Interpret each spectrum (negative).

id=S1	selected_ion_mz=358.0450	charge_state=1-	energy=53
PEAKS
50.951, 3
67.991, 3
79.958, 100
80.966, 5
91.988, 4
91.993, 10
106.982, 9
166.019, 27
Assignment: Reads as inorganic or metal-containing ion. RT = 7.1 min

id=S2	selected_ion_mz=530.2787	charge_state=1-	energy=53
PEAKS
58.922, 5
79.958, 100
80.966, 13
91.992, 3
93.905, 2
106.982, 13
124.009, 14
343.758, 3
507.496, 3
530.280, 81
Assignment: Likely formula C26H45NO8S ([M-H]-, ion C26H44NO8S-). Likely class: Steroids and steroid derivatives. RT = 7.2 min.
Fragment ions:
  80.966: HO3S-
  530.280: C26H44NO8S- precursor

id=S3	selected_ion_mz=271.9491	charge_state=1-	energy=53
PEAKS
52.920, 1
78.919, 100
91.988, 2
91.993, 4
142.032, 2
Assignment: Formula candidates: C10H8BrClNO- (63% of fragment height). RT = 7.2 min

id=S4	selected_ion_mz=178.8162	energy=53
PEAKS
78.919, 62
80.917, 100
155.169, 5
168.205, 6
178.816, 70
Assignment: Reads as inorganic or metal-containing ion. RT = 7.2 min

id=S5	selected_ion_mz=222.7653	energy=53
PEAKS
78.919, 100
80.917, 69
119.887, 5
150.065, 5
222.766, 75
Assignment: Reads as inorganic or metal-containing ion. RT = 7.2 min

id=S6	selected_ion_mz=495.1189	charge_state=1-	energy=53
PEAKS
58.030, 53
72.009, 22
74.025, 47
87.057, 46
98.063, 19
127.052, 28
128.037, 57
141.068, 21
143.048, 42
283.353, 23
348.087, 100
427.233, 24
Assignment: No annotation. RT = 7.3 min

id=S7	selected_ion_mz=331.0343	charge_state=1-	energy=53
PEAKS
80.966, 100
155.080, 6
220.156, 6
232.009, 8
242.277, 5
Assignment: Reads as inorganic or metal-containing ion. This scan alone may not settle the call. RT = 7.3 min

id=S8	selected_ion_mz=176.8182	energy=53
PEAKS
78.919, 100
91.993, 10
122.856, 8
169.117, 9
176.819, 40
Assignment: Reads as inorganic or metal-containing ion. RT = 7.3 min

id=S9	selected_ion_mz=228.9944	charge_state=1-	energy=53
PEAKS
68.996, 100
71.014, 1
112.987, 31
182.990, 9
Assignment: Ion formula probably C4H3F6O4-. RT = 7.3 min.
Fragment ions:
  68.996: CF3-
  182.990: C3HF6O2- loss of CH2O2

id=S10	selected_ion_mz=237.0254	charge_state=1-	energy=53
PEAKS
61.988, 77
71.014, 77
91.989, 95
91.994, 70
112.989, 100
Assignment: Ion formula probably C7H9O9-. This ion alone may not settle the call. RT = 7.3 min

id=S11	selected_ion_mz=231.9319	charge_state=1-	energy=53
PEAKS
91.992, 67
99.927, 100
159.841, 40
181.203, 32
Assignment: Reads as inorganic or metal-containing ion. This scan alone may not settle the call. RT = 7.3 min

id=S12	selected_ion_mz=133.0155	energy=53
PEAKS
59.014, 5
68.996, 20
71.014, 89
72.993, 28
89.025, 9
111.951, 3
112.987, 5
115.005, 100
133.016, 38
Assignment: Ion formula probably C5HN4O-. This scan alone may not settle the call. RT = 7.4 min

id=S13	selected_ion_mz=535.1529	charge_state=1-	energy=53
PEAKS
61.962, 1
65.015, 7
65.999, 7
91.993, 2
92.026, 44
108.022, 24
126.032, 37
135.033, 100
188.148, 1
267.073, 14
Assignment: Ion formula probably C20H23N8O10-. RT = 7.4 min.
Chance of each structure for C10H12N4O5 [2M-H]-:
  Inosine, O=c1nc[nH]c2c1ncn2C1OC(CO)C(O)C1O 30%
  other 70%
Fragment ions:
  65.015: C3HN2-
  65.999: C3NO-
  92.026: C4H2N3-
  108.022: C6H4O2-•
  126.032: C6H6O3-•
  135.033: C7H5NO2-•

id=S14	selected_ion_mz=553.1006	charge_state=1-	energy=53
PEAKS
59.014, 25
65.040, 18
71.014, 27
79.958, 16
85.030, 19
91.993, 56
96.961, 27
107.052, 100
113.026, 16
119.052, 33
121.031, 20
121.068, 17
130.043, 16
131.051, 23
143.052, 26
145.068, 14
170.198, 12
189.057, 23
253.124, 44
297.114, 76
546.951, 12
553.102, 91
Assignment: Likely formula C24H26O13S ([M-H]-, ion C24H25O13S-). RT = 7.4 min.
Fragment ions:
  59.014: C2H3O2-
  65.040: C5H5-
  71.014: C3H3O2-
  85.030: C4H5O2-
  96.961: HO4S-
  130.043: C9H6O-•
  189.057: C11H9O3-
  253.124: C17H17O2-
  297.114: C18H17O4-
  553.102: C24H25O13S- precursor

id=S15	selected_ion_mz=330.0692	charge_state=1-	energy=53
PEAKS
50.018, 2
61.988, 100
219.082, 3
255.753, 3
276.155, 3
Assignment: Formula candidates: C16H10F2N3O3- (78% of fragment height); C17H14FNO3P- (78% of fragment height). RT = 7.4 min

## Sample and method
Acquired on: Thermo Q Exactive Orbitrap
Run type: pooled QC
Sample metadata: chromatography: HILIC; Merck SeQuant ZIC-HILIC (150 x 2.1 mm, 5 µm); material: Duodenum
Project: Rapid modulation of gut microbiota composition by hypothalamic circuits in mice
